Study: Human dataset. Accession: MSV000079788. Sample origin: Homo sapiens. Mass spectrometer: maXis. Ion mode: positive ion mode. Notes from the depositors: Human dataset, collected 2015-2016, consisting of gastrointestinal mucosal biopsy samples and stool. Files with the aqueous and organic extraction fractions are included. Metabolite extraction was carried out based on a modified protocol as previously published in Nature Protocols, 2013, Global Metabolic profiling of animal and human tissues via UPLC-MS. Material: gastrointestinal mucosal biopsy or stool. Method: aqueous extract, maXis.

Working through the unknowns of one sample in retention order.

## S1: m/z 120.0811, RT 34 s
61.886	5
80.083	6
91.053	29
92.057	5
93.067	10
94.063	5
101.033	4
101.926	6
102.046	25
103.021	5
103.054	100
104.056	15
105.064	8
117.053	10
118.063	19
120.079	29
The ion is C8H10N+. This scan alone may not settle the call.
Assigned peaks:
103.054 = C8H7+
91.053 = C7H7+

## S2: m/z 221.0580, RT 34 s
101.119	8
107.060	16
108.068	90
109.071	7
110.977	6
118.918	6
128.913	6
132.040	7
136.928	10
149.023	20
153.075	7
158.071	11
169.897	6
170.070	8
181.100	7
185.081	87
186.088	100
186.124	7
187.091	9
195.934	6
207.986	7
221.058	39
C10H10ClN4+; most likely C10H9ClN4 as [M+H]+. No structure assigned. This scan alone may not settle the call.
Assigned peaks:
221.058 = C10H10ClN4+ (precursor)
185.081 = C10H9N4+
170.070 = C10H8N3+
158.071 = C9H8N3+
107.060 = C6H7N2+

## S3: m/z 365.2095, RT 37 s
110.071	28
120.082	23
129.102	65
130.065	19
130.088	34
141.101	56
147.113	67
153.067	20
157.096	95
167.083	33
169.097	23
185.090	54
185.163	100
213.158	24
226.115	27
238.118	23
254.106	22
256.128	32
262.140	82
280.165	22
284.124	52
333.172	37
Small ions: 130.065 C9H8N+. Possible markers: 130.065 (indole methylene). No confident formula. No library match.

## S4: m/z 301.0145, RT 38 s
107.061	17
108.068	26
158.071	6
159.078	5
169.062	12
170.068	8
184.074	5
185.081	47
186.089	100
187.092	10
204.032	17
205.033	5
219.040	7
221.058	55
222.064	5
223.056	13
Neutral losses: SO3 to 221.058. Tentative formulas, best first: C10H10ClN4O3S+ (score 0.21, explains 77%). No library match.

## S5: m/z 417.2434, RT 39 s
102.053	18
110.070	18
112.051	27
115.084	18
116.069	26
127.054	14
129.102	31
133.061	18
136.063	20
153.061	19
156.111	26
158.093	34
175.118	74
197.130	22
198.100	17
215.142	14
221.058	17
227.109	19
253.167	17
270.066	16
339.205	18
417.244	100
C17H33N6O6+; most likely C17H32N6O6 as [M+H]+. No structure assigned. This scan alone may not settle the call.
Assigned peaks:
417.244 = C17H33N6O6+ (precursor)
339.205 = C16H27N4O4+
175.118 = C6H15N4O2+
133.061 = C4H9N2O3+
127.054 = C10H7+
112.051 = C4H6N3O+
110.070 = C5H8N3+

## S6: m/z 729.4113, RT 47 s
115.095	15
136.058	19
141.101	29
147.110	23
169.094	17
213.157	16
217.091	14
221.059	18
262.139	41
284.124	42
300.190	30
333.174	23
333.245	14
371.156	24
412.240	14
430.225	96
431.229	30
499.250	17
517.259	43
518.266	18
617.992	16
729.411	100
Ion formula probably C32H57N8O11+. This scan alone may not settle the call.
Assigned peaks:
729.411 = C32H57N8O11+ (precursor)
221.059 = C15H9O2+
141.101 = C7H13N2O+
Possible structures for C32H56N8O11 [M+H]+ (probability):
26% CC(C)CC(NC(=O)C(N)C(C)C)C(=O)NC(CO)C(=O)N1CCCC1C(=O)NC(C)C(=O)NC(CC(=O)O)C(=O)NC(CCCCN)C(=O)O
74% none of these

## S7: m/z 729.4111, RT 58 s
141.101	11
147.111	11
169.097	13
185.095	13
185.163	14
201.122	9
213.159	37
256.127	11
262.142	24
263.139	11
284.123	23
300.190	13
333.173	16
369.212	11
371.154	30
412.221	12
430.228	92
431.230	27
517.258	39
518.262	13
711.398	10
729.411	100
C32H57N8O11+; most likely C32H56N8O11 as [M+H]+. No structure assigned.
Assigned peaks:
729.411 = C32H57N8O11+ (precursor)
711.398 = C32H55N8O10+
412.221 = C18H30N5O6+
263.139 = C14H19N2O3+
256.127 = C11H18N3O4+
213.159 = C11H21N2O2+
201.122 = C9H17N2O3+
185.095 = C13H13O+
169.097 = C8H13N2O2+
Possible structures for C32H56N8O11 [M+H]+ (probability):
30% CC(C)CC(NC(=O)C(N)C(C)C)C(=O)NC(CO)C(=O)N1CCCC1C(=O)NC(C)C(=O)NC(CC(=O)O)C(=O)NC(CCCCN)C(=O)O
3% CCC(C)C(NC(=O)C(N)C(C)C)C(=O)NC(CO)C(=O)N1CCCC1C(=O)NC(C)C(=O)NC(CC(=O)O)C(=O)NC(CCCCN)C(=O)O (in silico)
67% none of these

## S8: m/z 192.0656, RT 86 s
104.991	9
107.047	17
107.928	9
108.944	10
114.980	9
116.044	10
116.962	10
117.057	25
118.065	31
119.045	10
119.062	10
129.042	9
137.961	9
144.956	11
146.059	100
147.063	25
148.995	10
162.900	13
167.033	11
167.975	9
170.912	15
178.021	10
C10H10NO3+; most likely C10H9NO3 as [M+H]+. No structure assigned.
Assigned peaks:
146.059 = C9H8NO+
118.065 = C8H8N+
